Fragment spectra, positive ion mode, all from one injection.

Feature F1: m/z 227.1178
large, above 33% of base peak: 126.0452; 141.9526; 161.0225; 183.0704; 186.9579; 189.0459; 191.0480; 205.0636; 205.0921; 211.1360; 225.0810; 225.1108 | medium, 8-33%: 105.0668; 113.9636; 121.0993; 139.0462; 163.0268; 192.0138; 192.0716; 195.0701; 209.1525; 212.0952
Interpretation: Tentative composition C14H15N2O+. Another ion of the same compound would help confirm this. Retention 2.6 min.

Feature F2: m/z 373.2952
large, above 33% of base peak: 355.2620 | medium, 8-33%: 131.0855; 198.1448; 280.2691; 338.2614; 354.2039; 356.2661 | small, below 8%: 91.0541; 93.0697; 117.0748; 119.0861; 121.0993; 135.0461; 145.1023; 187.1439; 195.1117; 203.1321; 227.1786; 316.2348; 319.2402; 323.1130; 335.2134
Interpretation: Tentative composition C21H41O5+. This spectrum alone may not be enough to confirm it. Much of the strong signal is not assigned to this ion. Retention 4.6 min.

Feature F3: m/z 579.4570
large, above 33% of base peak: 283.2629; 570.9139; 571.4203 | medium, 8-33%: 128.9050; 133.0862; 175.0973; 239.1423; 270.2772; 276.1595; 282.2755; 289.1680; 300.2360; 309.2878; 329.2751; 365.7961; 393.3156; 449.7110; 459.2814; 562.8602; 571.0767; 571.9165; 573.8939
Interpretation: Tentative composition C30H63N2O8+. Another ion of the same compound would help confirm this. Retention 7.7 min.

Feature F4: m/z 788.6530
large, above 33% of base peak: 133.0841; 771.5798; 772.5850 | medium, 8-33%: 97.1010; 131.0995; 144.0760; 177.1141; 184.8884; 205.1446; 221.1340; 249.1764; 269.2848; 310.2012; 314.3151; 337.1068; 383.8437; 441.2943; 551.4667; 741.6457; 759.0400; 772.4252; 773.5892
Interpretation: Tentative composition C45H91NO7P+. Retention 7.9 min.

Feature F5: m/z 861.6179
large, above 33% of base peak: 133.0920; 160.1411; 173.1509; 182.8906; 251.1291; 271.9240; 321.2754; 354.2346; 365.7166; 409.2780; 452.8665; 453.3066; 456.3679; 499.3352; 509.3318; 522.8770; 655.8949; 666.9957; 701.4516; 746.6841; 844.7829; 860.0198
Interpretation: Tentative composition C54H85O8+. Another ion of the same compound would help confirm this. Retention 9.1 min.

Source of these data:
Species: Homo sapiens
Instrument: maXis
Study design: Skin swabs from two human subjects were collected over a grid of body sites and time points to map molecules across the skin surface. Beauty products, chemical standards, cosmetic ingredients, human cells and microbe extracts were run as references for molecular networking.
Material: skin swab
Title: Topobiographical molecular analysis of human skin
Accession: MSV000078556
